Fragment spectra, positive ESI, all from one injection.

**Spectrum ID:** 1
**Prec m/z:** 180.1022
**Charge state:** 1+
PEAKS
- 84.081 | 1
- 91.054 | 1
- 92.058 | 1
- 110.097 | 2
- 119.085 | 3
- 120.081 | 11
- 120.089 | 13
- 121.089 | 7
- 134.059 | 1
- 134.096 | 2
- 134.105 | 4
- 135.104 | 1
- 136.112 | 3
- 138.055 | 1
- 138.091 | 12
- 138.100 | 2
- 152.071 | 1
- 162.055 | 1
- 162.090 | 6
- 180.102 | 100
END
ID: Ion C10H14NO2+, likely [M+H]+ of C10H13NO2; structure open. tR 2.5 min.
Structure candidates for C10H13NO2 [M+H]+, most likely first: 14% N-(4-ethylphenyl)-N-hydroxyacetamide, CCc1ccc(N(O)C(C)=O)cc1; 86% not listed
Fragment ions: 84.081 = C5H10N+ (C5H4O2 lost); 91.054 = C7H7+ (C3H7NO2 lost); 110.097 = C7H12N+ (C3H2O2 lost); 119.085 = C9H11+ (CH3NO2 lost); 120.081 = C8H10N+ (C2H4O2 lost); 121.089 = C8H11N+•; 134.059 = C8H8NO+ (C2H6O lost); 134.096 = C9H12N+ (CH2O2 lost); 136.112 = C9H14N+ (CO2 lost); 138.055 = C7H8NO2+ (C3H6 lost); 138.091 = C8H12NO+ (C2H2O lost); 152.071 = C8H10NO2+ (C2H4 lost); 180.102 = C10H14NO2+ precursor

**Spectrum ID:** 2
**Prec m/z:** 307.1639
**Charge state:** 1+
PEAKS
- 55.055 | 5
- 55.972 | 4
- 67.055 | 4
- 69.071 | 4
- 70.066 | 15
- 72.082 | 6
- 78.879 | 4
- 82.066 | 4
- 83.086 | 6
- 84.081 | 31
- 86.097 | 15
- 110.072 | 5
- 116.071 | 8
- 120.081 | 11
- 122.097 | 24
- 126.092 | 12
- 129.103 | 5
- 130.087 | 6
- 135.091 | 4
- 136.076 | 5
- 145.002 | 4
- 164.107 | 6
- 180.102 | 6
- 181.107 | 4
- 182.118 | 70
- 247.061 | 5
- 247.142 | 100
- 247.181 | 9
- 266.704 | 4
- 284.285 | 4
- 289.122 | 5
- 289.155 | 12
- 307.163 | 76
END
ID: Tentative composition C14H24N2NaO4+. Another ion of the same compound would help confirm this. tR 2.5 min.
Fragment ions: 55.055 = C4H7+; 69.071 = C5H9+; 70.066 = C4H8N+; 72.082 = C4H10N+; 83.086 = C6H11+; 84.081 = C5H10N+; 86.097 = C5H12N+; 116.071 = C5H10NO2+; 120.081 = C8H10N+; 122.097 = C8H12N+; 126.092 = C7H12NO+; 129.103 = C6H13N2O+; 130.087 = C6H12NO2+; 136.076 = C8H10NO+; 164.107 = C10H14NO+; 180.102 = C10H14NO2+; 182.118 = C10H16NO2+; 247.142 = C12H20N2NaO2+ (C2H4O2 lost); 307.163 = C14H24N2NaO4+ precursor

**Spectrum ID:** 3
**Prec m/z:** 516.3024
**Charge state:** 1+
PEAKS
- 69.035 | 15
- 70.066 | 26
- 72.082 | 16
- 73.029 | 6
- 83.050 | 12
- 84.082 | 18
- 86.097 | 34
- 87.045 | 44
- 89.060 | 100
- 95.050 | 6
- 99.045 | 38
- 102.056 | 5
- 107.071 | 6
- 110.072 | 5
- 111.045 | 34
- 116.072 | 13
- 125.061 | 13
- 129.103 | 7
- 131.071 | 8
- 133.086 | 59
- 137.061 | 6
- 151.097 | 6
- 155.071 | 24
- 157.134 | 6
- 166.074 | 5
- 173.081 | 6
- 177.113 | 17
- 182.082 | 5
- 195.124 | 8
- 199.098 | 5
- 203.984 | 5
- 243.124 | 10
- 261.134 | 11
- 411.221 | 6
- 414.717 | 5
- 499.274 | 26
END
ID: Tentative composition C22H46NO12+. tR 2.5 min.
Fragment ions: 69.035 = C4H5O+; 73.029 = C3H5O2+; 83.050 = C5H7O+; 87.045 = C4H7O2+; 89.060 = C4H9O2+; 95.050 = C6H7O+; 99.045 = C5H7O2+; 107.071 = C4H11O3+; 111.045 = C6H7O2+; 125.061 = C7H9O2+; 131.071 = C6H11O3+; 133.086 = C6H13O3+; 137.061 = C8H9O2+; 151.097 = C6H15O4+; 155.071 = C8H11O3+; 173.081 = C8H13O4+; 177.113 = C8H17O4+; 182.082 = C9H12NO3+; 195.124 = C8H19O5+; 199.098 = C10H15O4+; 243.124 = C12H19O5+; 261.134 = C12H21O6+

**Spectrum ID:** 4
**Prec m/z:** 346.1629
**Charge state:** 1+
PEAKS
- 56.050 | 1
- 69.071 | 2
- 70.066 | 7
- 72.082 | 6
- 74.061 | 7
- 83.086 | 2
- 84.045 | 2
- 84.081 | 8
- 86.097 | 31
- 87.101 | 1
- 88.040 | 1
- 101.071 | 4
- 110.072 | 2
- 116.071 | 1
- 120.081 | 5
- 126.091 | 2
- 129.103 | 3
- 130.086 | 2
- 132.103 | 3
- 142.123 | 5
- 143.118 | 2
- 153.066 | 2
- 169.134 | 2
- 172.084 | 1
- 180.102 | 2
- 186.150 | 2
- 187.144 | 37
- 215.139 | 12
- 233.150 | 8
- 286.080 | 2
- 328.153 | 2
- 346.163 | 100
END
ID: Ion C17H25NNaO5+, likely [M+Na]+ of C17H25NO5; structure open. Another ion of the same compound would help confirm this. tR 2.6 min.
Fragment ions: 69.071 = C5H9+; 70.066 = C4H8N+; 72.082 = C4H10N+; 74.061 = C3H8NO+; 83.086 = C6H11+; 84.045 = C4H6NO+; 84.081 = C5H10N+; 86.097 = C5H12N+; 120.081 = C8H10N+; 126.091 = C7H12NO+; 130.086 = C6H12NO2+; 132.103 = C6H14NO2+; 142.123 = C8H16NO+; 180.102 = C10H14NO2+; 186.150 = C10H20NO2+; 328.153 = C17H23NNaO4+ (H2O lost); 346.163 = C17H25NNaO5+ precursor

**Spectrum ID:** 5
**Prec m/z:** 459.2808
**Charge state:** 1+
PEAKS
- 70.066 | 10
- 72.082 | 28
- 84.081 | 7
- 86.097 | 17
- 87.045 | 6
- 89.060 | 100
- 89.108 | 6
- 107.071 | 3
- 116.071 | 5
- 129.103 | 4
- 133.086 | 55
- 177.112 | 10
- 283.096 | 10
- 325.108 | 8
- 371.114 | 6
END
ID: By mass alone: 133.086 C6H13O3+, 89.108 C4H13N2+, 89.060 C4H9O2+, 87.045 C4H7O2+, 86.097 C5H12N+, 84.081 C5H10N+, 72.082 C4H10N+, 70.066 C4H8N+. Commonly read as 133.086 (polyethylene glycol unit), 89.060 (polyethylene glycol unit), 86.097 (leucine or isoleucine immonium), though other structures fit. Ranked ion formulas (unconfirmed): C21H39N4O7+ 0.09. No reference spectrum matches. tR 2.6 min.

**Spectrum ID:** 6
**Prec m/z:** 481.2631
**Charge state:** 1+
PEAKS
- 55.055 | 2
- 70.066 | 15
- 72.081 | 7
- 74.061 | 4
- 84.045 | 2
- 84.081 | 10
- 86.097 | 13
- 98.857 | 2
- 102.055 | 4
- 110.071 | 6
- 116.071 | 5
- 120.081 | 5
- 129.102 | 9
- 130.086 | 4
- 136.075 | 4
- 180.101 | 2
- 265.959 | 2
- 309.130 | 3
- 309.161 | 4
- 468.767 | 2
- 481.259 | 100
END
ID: By mass alone: 120.081 C8H10N+, 116.071 C5H10NO2+, 110.071 C5H8N3+, 102.055 C4H8NO2+, 86.097 C5H12N+, 84.081 C5H10N+, 84.045 C4H6NO+, 74.061 C3H8NO+, 72.081 C4H10N+, 70.066 C4H8N+, 55.055 C4H7+. Commonly read as 120.081 (phenylalanine immonium), 110.071 (histidine immonium), 86.097 (leucine or isoleucine immonium), though other structures fit. Ranked ion formulas (unconfirmed): C27H37N4O2S+ 0.12. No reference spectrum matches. tR 2.6 min.

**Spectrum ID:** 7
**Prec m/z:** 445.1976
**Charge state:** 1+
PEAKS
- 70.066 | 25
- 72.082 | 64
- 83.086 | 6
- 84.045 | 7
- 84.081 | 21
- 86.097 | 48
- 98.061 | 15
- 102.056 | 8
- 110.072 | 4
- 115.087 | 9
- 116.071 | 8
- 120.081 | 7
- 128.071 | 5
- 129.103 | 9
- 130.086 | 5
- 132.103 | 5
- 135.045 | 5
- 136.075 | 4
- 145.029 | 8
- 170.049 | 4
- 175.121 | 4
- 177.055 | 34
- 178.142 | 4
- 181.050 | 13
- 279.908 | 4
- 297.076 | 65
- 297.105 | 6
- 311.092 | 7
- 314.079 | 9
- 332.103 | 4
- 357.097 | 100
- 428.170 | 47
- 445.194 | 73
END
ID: Ranked ion formulas (unconfirmed): C23H29N2O7+ 0.79. Under C23H29N2O7+: main product ions: 428.170 C23H26NO7+, 357.097 C19H17O7+, 311.092 C18H15O5+, 297.076 C17H13O5+, 181.050 C9H9O4+, 177.055 C10H9O3+, 145.029 C9H5O2+, 136.075 C8H10NO+, 135.045 C8H7O2+, 132.103 C6H14NO2+, 130.086 C6H12NO2+, 129.103 C6H13N2O+, 128.071 C6H10NO2+, 120.081 C8H10N+, 116.071 C5H10NO2+, 115.087 C5H11N2O+, 102.056 C4H8NO2+, 98.061 C5H8NO+, 86.097 C5H12N+, 84.081 C5H10N+, 84.045 C4H6NO+, 83.086 C6H11+, 72.082 C4H10N+, 70.066 C4H8N+. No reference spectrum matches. tR 2.6 min.

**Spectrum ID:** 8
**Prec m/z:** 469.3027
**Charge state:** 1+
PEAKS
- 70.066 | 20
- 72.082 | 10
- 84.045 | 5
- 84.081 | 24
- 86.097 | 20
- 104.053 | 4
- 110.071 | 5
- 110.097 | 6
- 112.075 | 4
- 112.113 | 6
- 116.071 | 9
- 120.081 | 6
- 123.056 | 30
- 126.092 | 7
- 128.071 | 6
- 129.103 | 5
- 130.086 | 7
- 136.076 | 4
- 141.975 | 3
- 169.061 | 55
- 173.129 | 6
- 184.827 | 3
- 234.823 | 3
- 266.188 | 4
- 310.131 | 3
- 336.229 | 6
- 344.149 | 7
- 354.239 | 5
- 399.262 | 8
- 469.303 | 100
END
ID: By mass alone: 173.129 C8H17N2O2+, 169.061 C7H9N2O3+, 130.086 C6H12NO2+, 129.103 C6H13N2O+, 128.071 C6H10NO2+, 126.092 C7H12NO+, 123.056 C6H7N2O+, 120.081 C8H10N+, 116.071 C5H10NO2+, 112.113 C7H14N+, 110.097 C7H12N+, 110.071 C5H8N3+, 86.097 C5H12N+, 84.081 C5H10N+, 84.045 C4H6NO+, 72.082 C4H10N+, 70.066 C4H8N+. Commonly read as 86.097 (leucine or isoleucine immonium), 84.081 (lysine or pipecolate immonium), 70.066 (proline immonium), though other structures fit. No formula scored well. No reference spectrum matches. tR 2.6 min.

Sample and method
Organism or sample type: Homo sapiens
Acquired on: Q Exactive
Run details: treatment: anti-inflammatory diet; material: feces; clinical group: rheumatoid arthritis; method: C18 reverse phase, ESI positive, Q Exactive; extract: methanol-water (1:1); time: visit T3
Study: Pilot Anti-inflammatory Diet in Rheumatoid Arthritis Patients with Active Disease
Tags: rheumatoid arthritis, diet
